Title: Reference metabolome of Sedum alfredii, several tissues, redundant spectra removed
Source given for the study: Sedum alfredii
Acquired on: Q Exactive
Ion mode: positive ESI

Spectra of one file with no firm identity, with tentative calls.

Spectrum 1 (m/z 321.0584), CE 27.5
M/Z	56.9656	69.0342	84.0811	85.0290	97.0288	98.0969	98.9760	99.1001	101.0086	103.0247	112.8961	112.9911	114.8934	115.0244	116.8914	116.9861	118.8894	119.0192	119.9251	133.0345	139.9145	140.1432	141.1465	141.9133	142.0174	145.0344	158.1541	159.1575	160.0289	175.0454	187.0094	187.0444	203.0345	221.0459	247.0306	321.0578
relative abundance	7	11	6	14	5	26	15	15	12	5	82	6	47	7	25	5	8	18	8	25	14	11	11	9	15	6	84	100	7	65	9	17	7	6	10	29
Small ions: 98.0969 C6H12N+, 97.0288 C5H5O2+, 85.0290 C4H5O2+, 84.0811 C5H10N+, 69.0342 C4H5O+.

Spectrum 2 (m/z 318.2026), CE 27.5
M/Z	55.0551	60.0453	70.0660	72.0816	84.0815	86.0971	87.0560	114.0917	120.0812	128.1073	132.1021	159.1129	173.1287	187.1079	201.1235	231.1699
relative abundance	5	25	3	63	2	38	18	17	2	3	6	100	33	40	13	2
Tentatively Ser-Val-Leu, CC(C)CC(NC(=O)C(NC(=O)C(N)CO)C(C)C)C(=O)O or a related isomer (C14H27N3O5, [M+H]+).
Possible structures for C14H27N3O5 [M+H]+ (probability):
  Ser-Val-Ile, CCC(C)C(NC(=O)C(NC(=O)C(N)CO)C(C)C)C(=O)O, p=0.20
  Ser-Val-Leu, CC(C)CC(NC(=O)C(NC(=O)C(N)CO)C(C)C)C(=O)O, p=0.15
  Ser-Leu-Val, CC(C)CC(NC(=O)C(N)CO)C(=O)NC(C(=O)O)C(C)C, p=0.07
  something else, p=0.58
Peak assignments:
  55.0551 = C4H7+
  60.0453 = C2H6NO+
  72.0816 = C4H10N+
  86.0971 = C5H12N+
  87.0560 = C3H7N2O+
  114.0917 = C6H12NO+
  132.1021 = C6H14NO2+
  159.1129 = C7H15N2O2+
  173.1287 = C8H17N2O2+
  187.1079 = C8H15N2O3+
  201.1235 = C9H17N2O3+

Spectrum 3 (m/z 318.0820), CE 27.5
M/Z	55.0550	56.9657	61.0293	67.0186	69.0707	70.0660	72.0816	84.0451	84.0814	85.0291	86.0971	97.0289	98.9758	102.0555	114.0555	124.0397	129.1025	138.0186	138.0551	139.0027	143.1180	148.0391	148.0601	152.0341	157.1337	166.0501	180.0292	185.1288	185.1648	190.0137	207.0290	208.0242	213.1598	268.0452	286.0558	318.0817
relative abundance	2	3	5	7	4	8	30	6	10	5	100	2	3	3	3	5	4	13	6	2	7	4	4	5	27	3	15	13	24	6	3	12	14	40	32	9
Tentative formulas, best first: C12H16NO9+ 0.73. Assuming C12H16NO9+: assigned ions: 286.0558 C11H12NO8+, 268.0452 C11H10NO7+, 208.0242 C9H6NO5+, 180.0292 C8H6NO4+, 152.0341 C7H6NO3+, 138.0551 C7H8NO2+, 138.0186 C6H4NO3+, 124.0397 C6H6NO2+, 86.0971 C5H12N+, 85.0291 C4H5O2+, 84.0814 C5H10N+, 84.0451 C4H6NO+, 72.0816 C4H10N+, 70.0660 C4H8N+, 67.0186 C4H3O+, 61.0293 C2H5O2+. Mass differences fit CH4O to 286.0558, C6H12O6 to 138.0186.

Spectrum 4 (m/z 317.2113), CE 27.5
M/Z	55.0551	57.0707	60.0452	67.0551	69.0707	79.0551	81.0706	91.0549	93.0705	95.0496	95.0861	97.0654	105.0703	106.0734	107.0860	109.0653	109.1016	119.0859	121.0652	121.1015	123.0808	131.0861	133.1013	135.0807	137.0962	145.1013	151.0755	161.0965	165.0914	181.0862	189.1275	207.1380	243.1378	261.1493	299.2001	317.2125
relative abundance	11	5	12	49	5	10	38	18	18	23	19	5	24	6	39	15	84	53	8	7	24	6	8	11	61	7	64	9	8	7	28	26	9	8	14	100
C20H29O3+; most likely C20H28O3 as [M+H]+. No structure assigned.
Possible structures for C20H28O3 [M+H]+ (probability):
  hydroxyretinoate, CC(C=CC1=C(C)C(O)CCC1(C)C)=CC=CC(C)=CC(=O)O, p=0.18
  CC(C=CC1=C(C)C(=O)C(O)CC1(C)C)=CC=CC(C)=CCO, p=0.07
  CC(C=CC=C(C)C=CC(=O)C1(C)CC(O)CC1(C)C)=CC=O, p=0.05
  CC(C=CC=C(C)C=CC12OC1(C)CC(O)CC2(C)C)=CC=O (in silico), p=0.03
  something else, p=0.67
Peak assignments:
  55.0551 = C4H7+
  57.0707 = C4H9+
  67.0551 = C5H7+
  69.0707 = C5H9+
  79.0551 = C6H7+
  81.0706 = C6H9+
  91.0549 = C7H7+
  93.0705 = C7H9+
  95.0496 = C6H7O+
  95.0861 = C7H11+
  97.0654 = C6H9O+
  105.0703 = C8H9+
  107.0860 = C8H11+
  109.0653 = C7H9O+
  109.1016 = C8H13+
  119.0859 = C9H11+
  121.0652 = C8H9O+
  121.1015 = C9H13+
  123.0808 = C8H11O+
  131.0861 = C10H11+
  133.1013 = C10H13+
  135.0807 = C9H11O+
  137.0962 = C9H13O+
  145.1013 = C11H13+
  151.0755 = C9H11O2+
  161.0965 = C11H13O+
  165.0914 = C10H13O2+
  181.0862 = C10H13O3+
  189.1275 = C13H17O+
  207.1380 = C13H19O2+
  243.1378 = C16H19O2+
  261.1493 = C16H21O3+
  317.2125 = C20H29O3+ (precursor)

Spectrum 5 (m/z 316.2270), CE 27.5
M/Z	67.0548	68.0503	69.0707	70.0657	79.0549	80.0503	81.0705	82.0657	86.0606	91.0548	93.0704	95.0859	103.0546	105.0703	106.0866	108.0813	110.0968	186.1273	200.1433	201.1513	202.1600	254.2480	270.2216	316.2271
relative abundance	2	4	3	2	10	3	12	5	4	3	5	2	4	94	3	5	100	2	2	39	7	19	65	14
C20H30NO2+; most likely C20H29NO2 as [M+H]+. No structure assigned.
Peak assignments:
  68.0503 = C4H6N+
  79.0549 = C6H7+
  81.0705 = C6H9+
  82.0657 = C5H8N+
  93.0704 = C7H9+
  103.0546 = C8H7+
  105.0703 = C8H9+
  108.0813 = C7H10N+
  110.0968 = C7H12N+
  201.1513 = C14H19N+•
  202.1600 = C14H20N+
  270.2216 = C19H28N+
  316.2271 = C20H30NO2+ (precursor)

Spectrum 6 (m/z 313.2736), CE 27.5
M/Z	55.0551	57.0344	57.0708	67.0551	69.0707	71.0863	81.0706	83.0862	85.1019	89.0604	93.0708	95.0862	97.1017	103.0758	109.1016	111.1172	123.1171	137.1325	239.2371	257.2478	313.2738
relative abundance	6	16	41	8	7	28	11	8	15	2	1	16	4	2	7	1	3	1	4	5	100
Likely the lipid MG 16:0 (C19H38O4, [M+H-H2O]+).
Peak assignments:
  55.0551 = C4H7+
  57.0344 = C3H5O+
  57.0708 = C4H9+
  67.0551 = C5H7+
  69.0707 = C5H9+
  71.0863 = C5H11+
  81.0706 = C6H9+
  83.0862 = C6H11+
  85.1019 = C6H13+
  95.0862 = C7H11+
  97.1017 = C7H13+
  103.0758 = C5H11O2+
  109.1016 = C8H13+
  123.1171 = C9H15+
  239.2371 = C16H31O+
  257.2478 = C16H33O2+
  313.2738 = C19H37O3+ (precursor)

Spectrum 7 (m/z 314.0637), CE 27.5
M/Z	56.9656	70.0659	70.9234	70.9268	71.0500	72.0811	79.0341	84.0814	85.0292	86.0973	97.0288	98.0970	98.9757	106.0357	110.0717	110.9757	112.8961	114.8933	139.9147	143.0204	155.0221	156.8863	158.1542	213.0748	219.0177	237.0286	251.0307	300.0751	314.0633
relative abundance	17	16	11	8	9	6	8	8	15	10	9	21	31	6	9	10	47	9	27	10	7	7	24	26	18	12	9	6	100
Small ions: 110.0717 C5H8N3+, 98.0970 C6H12N+, 97.0288 C5H5O2+, 85.0292 C4H5O2+, 84.0814 C5H10N+, 72.0811 C4H10N+.

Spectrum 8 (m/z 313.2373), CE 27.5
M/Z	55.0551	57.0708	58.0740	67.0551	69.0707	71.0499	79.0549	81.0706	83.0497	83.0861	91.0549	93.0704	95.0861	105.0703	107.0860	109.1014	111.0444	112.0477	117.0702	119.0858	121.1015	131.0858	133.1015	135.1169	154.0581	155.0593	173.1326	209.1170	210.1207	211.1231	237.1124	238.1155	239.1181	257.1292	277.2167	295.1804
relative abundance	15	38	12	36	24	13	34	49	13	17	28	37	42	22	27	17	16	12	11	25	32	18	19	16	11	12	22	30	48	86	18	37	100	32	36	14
Best ion formula, uncertain: C18H33O4+.
Peak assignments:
  55.0551 = C4H7+
  57.0708 = C4H9+
  67.0551 = C5H7+
  69.0707 = C5H9+
  71.0499 = C4H7O+
  79.0549 = C6H7+
  81.0706 = C6H9+
  83.0497 = C5H7O+
  83.0861 = C6H11+
  91.0549 = C7H7+
  93.0704 = C7H9+
  95.0861 = C7H11+
  105.0703 = C8H9+
  107.0860 = C8H11+
  109.1014 = C8H13+
  111.0444 = C6H7O2+
  117.0702 = C9H9+
  119.0858 = C9H11+
  121.1015 = C9H13+
  131.0858 = C10H11+
  133.1015 = C10H13+
  135.1169 = C10H15+
  277.2167 = C18H29O2+

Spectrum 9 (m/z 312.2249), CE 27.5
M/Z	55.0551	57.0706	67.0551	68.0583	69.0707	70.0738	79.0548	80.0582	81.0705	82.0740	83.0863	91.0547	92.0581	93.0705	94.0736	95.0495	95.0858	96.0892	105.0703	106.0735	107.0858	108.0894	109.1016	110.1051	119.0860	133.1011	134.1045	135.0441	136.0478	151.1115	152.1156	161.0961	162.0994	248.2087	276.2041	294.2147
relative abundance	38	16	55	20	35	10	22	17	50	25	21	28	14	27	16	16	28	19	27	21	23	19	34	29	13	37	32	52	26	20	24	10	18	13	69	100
Mass differences fit H2O to 294.2147, 2 H2O to 276.2041, CH2O2 + H2O to 248.2087. Small ions: 109.1016 C8H13+, 107.0858 C8H11+, 105.0703 C8H9+, 95.0858 C7H11+, 95.0495 C6H7O+, 93.0705 C7H9+, 91.0547 C7H7+, 83.0863 C6H11+, 81.0705 C6H9+, 79.0548 C6H7+.

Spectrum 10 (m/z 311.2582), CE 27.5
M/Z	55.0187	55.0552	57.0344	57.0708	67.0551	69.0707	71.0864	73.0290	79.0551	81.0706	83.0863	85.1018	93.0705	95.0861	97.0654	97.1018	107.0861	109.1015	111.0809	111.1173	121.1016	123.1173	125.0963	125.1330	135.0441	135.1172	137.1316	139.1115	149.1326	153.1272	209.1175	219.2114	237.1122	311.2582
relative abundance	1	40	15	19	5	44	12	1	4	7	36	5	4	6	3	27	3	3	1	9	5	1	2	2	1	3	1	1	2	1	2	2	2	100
Tentatively the lipid MG 16:1 (C19H36O4, [M+H-H2O]+).
Peak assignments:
  55.0552 = C4H7+
  57.0344 = C3H5O+
  57.0708 = C4H9+
  67.0551 = C5H7+
  69.0707 = C5H9+
  71.0864 = C5H11+
  79.0551 = C6H7+
  81.0706 = C6H9+
  83.0863 = C6H11+
  85.1018 = C6H13+
  93.0705 = C7H9+
  95.0861 = C7H11+
  97.0654 = C6H9O+
  97.1018 = C7H13+
  107.0861 = C8H11+
  109.1015 = C8H13+
  111.1173 = C8H15+
  121.1016 = C9H13+
  125.1330 = C9H17+
  135.1172 = C10H15+
  311.2582 = C19H35O3+ (precursor)

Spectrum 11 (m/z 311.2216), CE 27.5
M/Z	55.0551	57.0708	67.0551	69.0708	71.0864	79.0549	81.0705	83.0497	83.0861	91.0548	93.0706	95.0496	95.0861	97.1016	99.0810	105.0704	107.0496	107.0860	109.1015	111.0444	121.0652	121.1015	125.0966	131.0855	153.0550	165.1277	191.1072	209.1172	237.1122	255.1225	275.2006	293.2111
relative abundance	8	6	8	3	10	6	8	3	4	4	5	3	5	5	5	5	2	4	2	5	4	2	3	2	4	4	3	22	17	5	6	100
Ion formula C18H31O4+; adduct and structure open.

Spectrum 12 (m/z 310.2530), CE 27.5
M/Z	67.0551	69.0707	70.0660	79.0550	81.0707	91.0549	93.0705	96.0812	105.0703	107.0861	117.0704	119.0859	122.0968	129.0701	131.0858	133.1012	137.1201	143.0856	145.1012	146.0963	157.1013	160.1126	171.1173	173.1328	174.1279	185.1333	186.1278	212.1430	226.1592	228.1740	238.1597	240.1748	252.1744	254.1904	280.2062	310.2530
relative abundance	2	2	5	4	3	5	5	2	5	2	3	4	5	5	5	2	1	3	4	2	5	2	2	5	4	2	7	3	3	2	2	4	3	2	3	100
Best ion formula, uncertain: C22H32N+.
Peak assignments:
  67.0551 = C5H7+
  69.0707 = C5H9+
  70.0660 = C4H8N+
  79.0550 = C6H7+
  81.0707 = C6H9+
  91.0549 = C7H7+
  93.0705 = C7H9+
  96.0812 = C6H10N+
  105.0703 = C8H9+
  107.0861 = C8H11+
  117.0704 = C9H9+
  119.0859 = C9H11+
  122.0968 = C8H12N+
  129.0701 = C10H9+
  131.0858 = C10H11+
  133.1012 = C10H13+
  143.0856 = C11H11+
  145.1012 = C11H13+
  146.0963 = C10H12N+
  157.1013 = C12H13+
  160.1126 = C11H14N+
  171.1173 = C13H15+
  173.1328 = C13H17+
  174.1279 = C12H16N+
  185.1333 = C14H17+
  186.1278 = C13H16N+
  226.1592 = C16H20N+
  238.1597 = C17H20N+
  240.1748 = C17H22N+
  254.1904 = C18H24N+
  280.2062 = C20H26N+
  310.2530 = C22H32N+ (precursor)

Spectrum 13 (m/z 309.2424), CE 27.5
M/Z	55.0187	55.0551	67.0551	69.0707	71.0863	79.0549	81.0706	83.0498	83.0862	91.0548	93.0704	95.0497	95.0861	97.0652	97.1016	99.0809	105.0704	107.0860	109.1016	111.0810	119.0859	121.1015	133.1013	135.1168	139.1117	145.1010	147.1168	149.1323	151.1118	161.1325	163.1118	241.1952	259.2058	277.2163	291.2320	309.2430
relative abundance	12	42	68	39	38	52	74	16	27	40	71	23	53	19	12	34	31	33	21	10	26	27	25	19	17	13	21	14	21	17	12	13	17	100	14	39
Tentatively the lipid FA 18:3;O methyl ester (C19H32O3, [M+H]+).
Peak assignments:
  55.0187 = C3H3O+
  55.0551 = C4H7+
  67.0551 = C5H7+
  69.0707 = C5H9+
  71.0863 = C5H11+
  79.0549 = C6H7+
  81.0706 = C6H9+
  83.0498 = C5H7O+
  83.0862 = C6H11+
  91.0548 = C7H7+
  93.0704 = C7H9+
  95.0497 = C6H7O+
  95.0861 = C7H11+
  97.0652 = C6H9O+
  97.1016 = C7H13+
  99.0809 = C6H11O+
  105.0704 = C8H9+
  107.0860 = C8H11+
  109.1016 = C8H13+
  111.0810 = C7H11O+
  119.0859 = C9H11+
  121.1015 = C9H13+
  133.1013 = C10H13+
  135.1168 = C10H15+
  139.1117 = C9H15O+
  145.1010 = C11H13+
  147.1168 = C11H15+
  149.1323 = C11H17+
  151.1118 = C10H15O+
  161.1325 = C12H17+
  163.1118 = C11H15O+
  241.1952 = C18H25+
  259.2058 = C18H27O+
  277.2163 = C18H29O2+
  291.2320 = C19H31O2+
  309.2430 = C19H33O3+ (precursor)

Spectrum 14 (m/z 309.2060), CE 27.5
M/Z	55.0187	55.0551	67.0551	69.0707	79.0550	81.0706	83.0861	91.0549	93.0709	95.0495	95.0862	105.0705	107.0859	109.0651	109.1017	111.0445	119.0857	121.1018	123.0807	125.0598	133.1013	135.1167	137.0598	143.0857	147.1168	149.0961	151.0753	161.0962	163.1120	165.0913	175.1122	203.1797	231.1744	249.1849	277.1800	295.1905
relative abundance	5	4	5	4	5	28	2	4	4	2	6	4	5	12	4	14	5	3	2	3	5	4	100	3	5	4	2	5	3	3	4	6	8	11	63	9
C18H29O4+; most likely C18H28O4 as [M+H]+. No structure assigned.
Peak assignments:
  55.0187 = C3H3O+
  67.0551 = C5H7+
  79.0550 = C6H7+
  81.0706 = C6H9+
  95.0862 = C7H11+
  107.0859 = C8H11+
  109.0651 = C7H9O+
  109.1017 = C8H13+
  111.0445 = C6H7O2+
  119.0857 = C9H11+
  133.1013 = C10H13+
  135.1167 = C10H15+
  137.0598 = C8H9O2+
  147.1168 = C11H15+
  161.0962 = C11H13O+
  175.1122 = C12H15O+
  203.1797 = C15H23+
  231.1744 = C16H23O+
  249.1849 = C16H25O2+
  277.1800 = C17H25O3+
  295.1905 = C17H27O4+

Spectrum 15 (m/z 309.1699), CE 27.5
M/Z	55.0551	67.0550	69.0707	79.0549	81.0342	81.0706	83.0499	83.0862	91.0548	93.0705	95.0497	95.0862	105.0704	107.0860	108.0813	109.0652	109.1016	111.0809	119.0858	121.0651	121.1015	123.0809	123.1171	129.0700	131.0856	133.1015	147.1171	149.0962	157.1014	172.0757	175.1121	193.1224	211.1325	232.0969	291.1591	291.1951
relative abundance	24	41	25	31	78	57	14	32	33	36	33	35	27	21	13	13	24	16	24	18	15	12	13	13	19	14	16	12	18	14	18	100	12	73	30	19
Mass differences fit H2O to 291.1591, C6H10O5 to 147.1171. Small ions: 157.1014 C12H13+, 149.0962 C10H13O+, 147.1171 C11H15+, 133.1015 C10H13+, 131.0856 C10H11+, 129.0700 C10H9+, 123.1171 C9H15+, 123.0809 C8H11O+, 121.1015 C9H13+, 121.0651 C8H9O+, 119.0858 C9H11+, 111.0809 C7H11O+, 109.1016 C8H13+, 109.0652 C7H9O+, 108.0813 C7H10N+, 107.0860 C8H11+, 105.0704 C8H9+, 95.0862 C7H11+, 95.0497 C6H7O+, 93.0705 C7H9+, 91.0548 C7H7+, 83.0862 C6H11+, 83.0499 C5H7O+, 81.0706 C6H9+, 81.0342 C5H5O+, 79.0549 C6H7+.

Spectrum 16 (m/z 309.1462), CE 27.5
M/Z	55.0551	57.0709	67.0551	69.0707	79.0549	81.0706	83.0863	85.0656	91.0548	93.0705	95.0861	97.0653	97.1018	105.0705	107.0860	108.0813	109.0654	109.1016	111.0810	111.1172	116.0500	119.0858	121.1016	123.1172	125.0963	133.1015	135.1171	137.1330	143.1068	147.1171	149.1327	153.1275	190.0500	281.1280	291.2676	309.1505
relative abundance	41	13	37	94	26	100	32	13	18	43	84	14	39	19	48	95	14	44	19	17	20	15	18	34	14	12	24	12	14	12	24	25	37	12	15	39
Small ions: 153.1275 C10H17O+, 149.1327 C11H17+, 147.1171 C11H15+, 143.1068 C8H15O2+, 137.1330 C10H17+, 135.1171 C10H15+, 133.1015 C10H13+, 125.0963 C8H13O+, 123.1172 C9H15+, 121.1016 C9H13+, 119.0858 C9H11+, 116.0500 C8H6N+, 111.1172 C8H15+, 111.0810 C7H11O+, 109.1016 C8H13+, 109.0654 C7H9O+, 108.0813 C7H10N+, 107.0860 C8H11+, 105.0705 C8H9+, 97.1018 C7H13+, 97.0653 C6H9O+, 95.0861 C7H11+, 93.0705 C7H9+, 91.0548 C7H7+, 85.0656 C5H9O+, 83.0863 C6H11+, 81.0706 C6H9+, 79.0549 C6H7+.
